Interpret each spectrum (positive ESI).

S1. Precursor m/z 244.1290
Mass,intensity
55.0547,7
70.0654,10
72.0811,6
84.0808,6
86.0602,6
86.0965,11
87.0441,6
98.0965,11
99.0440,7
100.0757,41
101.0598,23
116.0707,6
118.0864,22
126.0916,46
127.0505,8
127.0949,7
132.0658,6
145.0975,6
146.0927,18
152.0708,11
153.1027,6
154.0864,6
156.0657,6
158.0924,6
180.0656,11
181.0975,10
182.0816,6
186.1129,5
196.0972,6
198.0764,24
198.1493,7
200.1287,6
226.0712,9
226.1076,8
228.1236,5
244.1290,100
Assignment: Likely formula C10H17N3O4 ([M+H]+, ion C10H18N3O4+). Confidence 0.79. It comes off at 0.5 min.
Assigned peaks: 55.0547: C4H7+; 70.0654: C4H8N+; 72.0811: C4H10N+; 84.0808: C5H10N+; 86.0602: C4H8NO+; 86.0965: C5H12N+; 87.0441: C4H7O2+; 98.0965: C6H12N+; 99.0440: C5H7O2+; 100.0757: C5H10NO+; 101.0598: C5H9O2+; 116.0707: C5H10NO2+; 118.0864: C5H12NO2+; 126.0916: C7H12NO+; 127.0505: C5H7N2O2+; 132.0658: C5H10NO3+; 145.0975: C6H13N2O2+ loss of C4H5NO2; 146.0927: C5H12N3O2+ loss of C5H6O2; 152.0708: C8H10NO2+ loss of C2H8N2O2; 153.1027: C8H13N2O+ loss of C2H5NO3; 154.0864: C8H12NO2+ loss of C2H6N2O2; 156.0657: C7H10NO3+ loss of C3H8N2O; 158.0924: C6H12N3O2+ loss of C4H6O2; 180.0656: C9H10NO3+ loss of CH8N2O; 181.0975: C9H13N2O2+ loss of CH5NO2; 182.0816: C9H12NO3+ loss of CH6N2O; 186.1129: C9H16NO3+ loss of CH2N2O; 198.0764: C9H12NO4+ loss of CH6N2; 244.1290: precursor

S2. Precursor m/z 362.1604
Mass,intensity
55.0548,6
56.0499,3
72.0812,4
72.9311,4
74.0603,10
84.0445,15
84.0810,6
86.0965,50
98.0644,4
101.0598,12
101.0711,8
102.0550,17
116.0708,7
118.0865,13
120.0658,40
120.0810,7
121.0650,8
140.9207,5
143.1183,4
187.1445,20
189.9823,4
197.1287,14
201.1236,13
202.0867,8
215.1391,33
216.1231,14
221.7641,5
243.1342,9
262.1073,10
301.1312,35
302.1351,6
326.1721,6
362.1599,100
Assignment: Small ions: 143.1183 C7H15N2O+, 121.0650 C8H9O+, 120.0810 C8H10N+, 120.0658 C4H10NO3+, 118.0865 C5H12NO2+, 116.0708 C5H10NO2+, 102.0550 C4H8NO2+, 101.0711 C4H9N2O+, 101.0598 C5H9O2+, 86.0965 C5H12N+, 84.0810 C5H10N+, 84.0445 C4H6NO+, 74.0603 C3H8NO+, 72.0812 C4H10N+, 56.0499 C3H6N+, 55.0548 C4H7+. Possible markers: 86.0965 (leucine or isoleucine immonium), 84.0445 (glutamate or glutamine fragment). No confident formula. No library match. It comes off at 0.5 min.

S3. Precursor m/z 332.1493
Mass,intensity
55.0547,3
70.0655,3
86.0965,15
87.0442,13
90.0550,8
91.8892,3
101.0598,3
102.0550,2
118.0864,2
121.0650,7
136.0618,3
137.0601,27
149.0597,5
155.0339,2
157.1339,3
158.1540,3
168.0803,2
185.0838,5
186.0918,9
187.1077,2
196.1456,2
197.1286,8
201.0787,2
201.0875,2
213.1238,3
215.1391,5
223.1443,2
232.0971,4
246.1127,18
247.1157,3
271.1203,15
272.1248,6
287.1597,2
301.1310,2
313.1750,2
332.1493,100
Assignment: Best ion formula, uncertain: C18H22NO5+. Confidence 0.81. It comes off at 0.6 min.
Assigned peaks: 55.0547: C4H7+; 70.0655: C4H8N+; 86.0965: C5H12N+; 87.0442: C4H7O2+; 90.0550: C3H8NO2+; 101.0598: C5H9O2+; 102.0550: C4H8NO2+; 118.0864: C5H12NO2+; 121.0650: C8H9O+; 137.0601: C8H9O2+; 149.0597: C9H9O2+; 155.0339: C7H7O4+; 168.0803: C12H10N+; 185.0838: C12H11NO+•; 186.0918: C12H12NO+; 232.0971: C13H14NO3+; 246.1127: C14H16NO3+ loss of C4H6O2; 271.1203: C16H17NO3+•; 332.1493: precursor

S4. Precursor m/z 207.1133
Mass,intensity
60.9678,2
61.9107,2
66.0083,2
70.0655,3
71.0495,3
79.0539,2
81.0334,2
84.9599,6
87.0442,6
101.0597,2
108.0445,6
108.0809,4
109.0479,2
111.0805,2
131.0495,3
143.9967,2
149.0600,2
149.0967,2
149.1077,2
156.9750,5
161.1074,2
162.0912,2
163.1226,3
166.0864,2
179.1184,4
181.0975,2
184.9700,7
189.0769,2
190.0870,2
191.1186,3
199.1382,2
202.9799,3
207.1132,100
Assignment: The ion is C11H15N2O2+. This scan alone may not settle the call. Confidence 0.93. It comes off at 0.7 min.
Assigned peaks: 70.0655: C4H8N+; 71.0495: C4H7O+; 79.0539: C6H7+; 81.0334: C5H5O+; 87.0442: C4H7O2+; 101.0597: C5H9O2+; 108.0445: C6H6NO+ loss of C5H9NO; 108.0809: C7H10N+ loss of C4H5NO2; 111.0805: C7H11O+ loss of C4H4N2O; 131.0495: C9H7O+ loss of C2H8N2O; 149.0600: C9H9O2+ loss of C2H6N2; 149.0967: C10H13O+ loss of CH2N2O; 149.1077: C9H13N2+ loss of C2H2O2; 161.1074: C10H13N2+ loss of CH2O2; 162.0912: C10H12NO+ loss of CH3NO; 163.1226: C10H15N2+ loss of CO2; 166.0864: C9H12NO2+ loss of C2H3N; 179.1184: C10H15N2O+ loss of CO; 181.0975: C9H13N2O2+ loss of C2H2; 190.0870: C11H12NO2+ loss of NH3; 207.1132: precursor

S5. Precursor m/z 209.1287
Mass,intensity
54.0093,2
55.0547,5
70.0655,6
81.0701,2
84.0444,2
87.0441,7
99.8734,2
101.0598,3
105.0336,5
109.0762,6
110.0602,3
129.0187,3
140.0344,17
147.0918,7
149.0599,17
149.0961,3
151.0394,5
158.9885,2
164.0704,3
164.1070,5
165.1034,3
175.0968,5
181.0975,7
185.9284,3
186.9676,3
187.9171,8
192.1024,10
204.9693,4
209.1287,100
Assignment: Best ion formula, uncertain: C11H17N2O2+. Confidence 0.80. It comes off at 1.2 min.
Assigned peaks: 55.0547: C4H7+; 70.0655: C4H8N+; 81.0701: C6H9+; 84.0444: C4H6NO+; 87.0441: C4H7O2+; 101.0598: C5H9O2+; 105.0336: C7H5O+; 109.0762: C6H9N2+; 110.0602: C6H8NO+ loss of C5H9NO; 147.0918: C9H11N2+ loss of C2H6O2; 149.0599: C9H9O2+ loss of C2H8N2; 149.0961: C10H13O+ loss of CH4N2O; 164.0704: C9H10NO2+ loss of C2H7N; 164.1070: C10H14NO+ loss of CH3NO; 165.1034: C9H13N2O+ loss of C2H4O; 181.0975: C9H13N2O2+ loss of C2H4; 192.1024: C11H14NO2+ loss of NH3; 209.1287: precursor

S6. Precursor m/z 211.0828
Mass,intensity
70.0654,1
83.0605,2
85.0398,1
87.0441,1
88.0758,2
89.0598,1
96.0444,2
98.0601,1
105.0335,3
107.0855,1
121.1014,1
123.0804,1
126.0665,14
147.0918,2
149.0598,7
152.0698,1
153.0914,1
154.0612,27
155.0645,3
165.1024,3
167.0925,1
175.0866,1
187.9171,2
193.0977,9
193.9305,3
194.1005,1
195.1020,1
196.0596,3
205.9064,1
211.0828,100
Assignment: Likely formula C8H10N4O3 ([M+H]+, ion C8H11N4O3+). This scan alone may not settle the call. Confidence 0.92. It comes off at 1.5 min.
Ranked candidates for C8H10N4O3 [M+H]+: 1,3,7-trimethyluric acid, Cn1c(=O)c2c(nc(O)n2C)n(C)c1=O, p=0.38; 1,7,9-trimethyl-3H-purine-2,6,8-trione, Cn1c(=O)[nH]c2c(c1=O)n(C)c(=O)n2C, p=0.11; 1,3,9-trimethyluric acid, Cn1c(=O)c2[nH]c(=O)n(C)c2n(C)c1=O, p=0.09; something else, p=0.42
Assigned peaks: 70.0654: C4H8N+; 83.0605: C4H7N2+; 85.0398: C3H5N2O+; 96.0444: C5H6NO+; 126.0665: C5H8N3O+ loss of C3H3NO2; 154.0612: C6H8N3O2+ loss of C2H3NO; 196.0596: C7H8N4O3+•; 211.0828: precursor

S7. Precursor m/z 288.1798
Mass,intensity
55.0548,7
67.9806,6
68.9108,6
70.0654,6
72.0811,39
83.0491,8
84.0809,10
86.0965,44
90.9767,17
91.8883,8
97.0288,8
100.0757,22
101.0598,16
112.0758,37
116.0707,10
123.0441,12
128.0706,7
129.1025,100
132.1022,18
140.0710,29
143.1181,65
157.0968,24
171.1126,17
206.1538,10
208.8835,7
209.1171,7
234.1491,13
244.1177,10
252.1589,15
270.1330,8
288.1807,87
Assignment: Mass differences fit 2 H2O to 252.1589, 3 H2O to 234.1491. Small ions: 143.1181 C7H15N2O+, 140.0710 C7H10NO2+, 132.1022 C6H14NO2+, 129.1025 C6H13N2O+, 128.0706 C6H10NO2+, 116.0707 C5H10NO2+, 112.0758 C6H10NO+, 101.0598 C5H9O2+, 100.0757 C5H10NO+, 97.0288 C5H5O2+, 86.0965 C5H12N+, 84.0809 C5H10N+, 83.0491 C5H7O+, 72.0811 C4H10N+, 70.0654 C4H8N+, 55.0548 C4H7+. Possible markers: 86.0965 (leucine or isoleucine immonium). No confident formula. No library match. It comes off at 2.1 min.

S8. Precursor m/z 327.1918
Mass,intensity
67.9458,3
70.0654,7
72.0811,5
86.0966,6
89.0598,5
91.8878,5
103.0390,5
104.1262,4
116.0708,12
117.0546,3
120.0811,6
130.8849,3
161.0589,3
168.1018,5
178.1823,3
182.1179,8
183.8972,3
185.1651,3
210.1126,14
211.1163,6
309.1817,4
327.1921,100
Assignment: Likely formula C16H26N2O5 ([M+H]+, ion C16H27N2O5+). Likely class: Carboxylic acids and derivatives. This scan alone may not settle the call. Confidence 0.82. It comes off at 2.1 min.
Assigned peaks: 70.0654: C4H8N+; 72.0811: C4H10N+; 86.0966: C5H12N+; 89.0598: C4H9O2+; 103.0390: C4H7O3+; 116.0708: C5H10NO2+; 117.0546: C5H9O3+; 120.0811: C8H10N+; 161.0589: C10H9O2+; 168.1018: C9H14NO2+; 182.1179: C10H16NO2+; 185.1651: C10H21N2O+; 210.1126: C11H16NO3+; 309.1817: C16H25N2O4+ loss of H2O; 327.1921: precursor
